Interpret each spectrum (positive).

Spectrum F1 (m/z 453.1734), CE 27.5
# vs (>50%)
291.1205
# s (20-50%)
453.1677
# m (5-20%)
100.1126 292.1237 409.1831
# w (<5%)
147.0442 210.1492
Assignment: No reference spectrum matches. No formula scored well. Neutral losses: C6H10O5 to 291.1205. Fragments with one fitting formula: 100.1126 C6H14N+.

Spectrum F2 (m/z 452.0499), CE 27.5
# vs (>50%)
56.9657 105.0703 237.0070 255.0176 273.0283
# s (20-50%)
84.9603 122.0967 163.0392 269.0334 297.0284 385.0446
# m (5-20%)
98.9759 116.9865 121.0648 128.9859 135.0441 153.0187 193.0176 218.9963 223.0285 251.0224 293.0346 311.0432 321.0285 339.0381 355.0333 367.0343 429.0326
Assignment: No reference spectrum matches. Candidate ion formulas, none certain: C15H18NO13S+ (81% of fragment height). Fragments with one fitting formula: 122.0967 C8H12N+, 121.0648 C8H9O+, 105.0703 C8H9+.

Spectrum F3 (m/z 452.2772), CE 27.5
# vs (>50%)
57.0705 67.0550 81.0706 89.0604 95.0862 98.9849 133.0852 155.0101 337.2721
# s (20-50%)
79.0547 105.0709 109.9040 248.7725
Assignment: Tentative composition C21H43NO7P+. The call may need more than this one scan.
Peak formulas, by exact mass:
57.0705 = C4H9+
67.0550 = C5H7+
79.0547 = C6H7+
81.0706 = C6H9+
89.0604 = C4H9O2+
95.0862 = C7H11+
98.9849 = H4O4P+
105.0709 = C8H9+
133.0852 = C6H13O3+
155.0101 = C3H8O5P+

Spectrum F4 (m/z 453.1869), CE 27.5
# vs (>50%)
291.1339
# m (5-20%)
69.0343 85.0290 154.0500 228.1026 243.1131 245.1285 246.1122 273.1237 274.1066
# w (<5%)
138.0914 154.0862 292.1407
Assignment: Tentative composition C21H29N2O9+.
Peak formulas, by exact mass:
69.0343 = C4H5O+
85.0290 = C4H5O2+
138.0914 = C8H12NO+
154.0500 = C7H8NO3+
154.0862 = C8H12NO2+
228.1026 = C14H14NO2+
243.1131 = C14H15N2O2+
245.1285 = C14H17N2O2+
246.1122 = C14H16NO3+
273.1237 = C15H17N2O3+
291.1339 = C15H19N2O4+

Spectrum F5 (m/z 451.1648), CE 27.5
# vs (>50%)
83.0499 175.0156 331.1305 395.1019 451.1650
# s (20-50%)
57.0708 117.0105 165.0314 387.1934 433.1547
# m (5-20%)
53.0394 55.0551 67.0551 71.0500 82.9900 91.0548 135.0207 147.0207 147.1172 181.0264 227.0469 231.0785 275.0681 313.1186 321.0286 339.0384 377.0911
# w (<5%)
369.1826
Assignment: Tentative composition C19H33O8P2+.
Peak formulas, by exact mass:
53.0394 = C4H5+
55.0551 = C4H7+
57.0708 = C4H9+
67.0551 = C5H7+
71.0500 = C4H7O+
82.9900 = H4O3P+
83.0499 = C5H7O+
91.0548 = C7H7+
135.0207 = C4H8O3P+
147.0207 = C5H8O3P+
147.1172 = C11H15+
165.0314 = C5H10O4P+
175.0156 = C6H8O4P+
181.0264 = C5H10O5P+
227.0469 = C10H12O4P+
231.0785 = C10H16O4P+
321.0286 = C11H15O7P2+
369.1826 = C19H30O5P+ (loss of H3O3P)
377.0911 = C15H23O7P2+ (loss of C4H10O)
395.1019 = C15H25O8P2+ (loss of C4H8)
433.1547 = C19H31O7P2+ (loss of H2O)
451.1650 = C19H33O8P2+ precursor

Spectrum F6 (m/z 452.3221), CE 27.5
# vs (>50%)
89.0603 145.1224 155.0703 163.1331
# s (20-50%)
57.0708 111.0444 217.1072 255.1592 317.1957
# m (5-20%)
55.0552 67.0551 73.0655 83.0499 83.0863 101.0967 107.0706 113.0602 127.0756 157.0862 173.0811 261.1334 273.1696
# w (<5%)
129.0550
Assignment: [M+NH4]+ of C22H42O8, probably Bis[2-(2-butoxyethoxy)ethyl] hexandioate, CCCCOCCOCCOC(=O)CCCCC(=O)OCCOCCOCCCC.
Candidates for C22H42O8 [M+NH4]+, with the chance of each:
Bis[2-(2-butoxyethoxy)ethyl] hexandioate, CCCCOCCOCCOC(=O)CCCCC(=O)OCCOCCOCCCC (0.71)
bis[2-(2-butoxyethoxy)ethyl] 2-propylpropanedioate, CCCCOCCOCCOC(=O)C(CCC)C(=O)OCCOCCOCCCC (0.03)
none of these (0.26)
Peak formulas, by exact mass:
55.0552 = C4H7+
57.0708 = C4H9+ (*CCCC)
67.0551 = C5H7+
73.0655 = C4H9O+ (*OCCCC)
83.0499 = C5H7O+
83.0863 = C6H11+
89.0603 = C4H9O2+
101.0967 = C6H13O+ (*CCOCCCC)
107.0706 = C4H11O3+
111.0444 = C6H7O2+
113.0602 = C6H9O2+
127.0756 = C7H11O2+
129.0550 = C6H9O3+
145.1224 = C8H17O2+ (*CCOCCOCCCC)
155.0703 = C8H11O3+
157.0862 = C8H13O3+
163.1331 = C8H19O3+ (*OCCOCCOCCCC)
173.0811 = C8H13O4+
217.1072 = C10H17O5+

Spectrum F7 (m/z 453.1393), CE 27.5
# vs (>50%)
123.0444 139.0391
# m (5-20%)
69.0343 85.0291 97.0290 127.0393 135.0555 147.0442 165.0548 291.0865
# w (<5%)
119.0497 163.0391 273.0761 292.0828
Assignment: [M+H]+ of C21H24O11; a weak lead is Catechin 7-O-glucopyranoside, OCC1OC(Oc2cc(O)c3c(c2)OC(c2ccc(O)c(O)c2)C(O)C3)C(O)C(O)C1O or something close to it. Likely class: Flavonoids.
Candidates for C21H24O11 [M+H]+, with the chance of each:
Catechin 7-O-glucopyranoside, OCC1OC(Oc2cc(O)c3c(c2)OC(c2ccc(O)c(O)c2)C(O)C3)C(O)C(O)C1O (0.09)
Catechin-5-O-glucoside, OCC1OC(Oc2cc(O)cc3c2CC(O)C(c2ccc(O)c(O)c2)O3)C(O)C(O)C1O (0.05)
none of these (0.86)
Peak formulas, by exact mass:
69.0343 = C4H5O+
85.0291 = C4H5O2+
97.0290 = C5H5O2+
119.0497 = C8H7O+
123.0444 = C7H7O2+
127.0393 = C6H7O3+
139.0391 = C7H7O3+
147.0442 = C9H7O2+
163.0391 = C9H7O3+
165.0548 = C9H9O3+
273.0761 = C15H13O5+
291.0865 = C15H15O6+

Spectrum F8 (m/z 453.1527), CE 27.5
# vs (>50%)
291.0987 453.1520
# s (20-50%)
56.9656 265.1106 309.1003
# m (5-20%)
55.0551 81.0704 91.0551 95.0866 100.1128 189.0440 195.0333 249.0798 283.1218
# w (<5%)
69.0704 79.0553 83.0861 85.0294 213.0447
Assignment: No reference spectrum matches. No formula scored well. Fragments with one fitting formula: 83.0861 C6H11+, 81.0704 C6H9+, 69.0704 C5H9+.

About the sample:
Species named by the depositors: Persicaria chinensis
Acquired on: Q Exactive
Data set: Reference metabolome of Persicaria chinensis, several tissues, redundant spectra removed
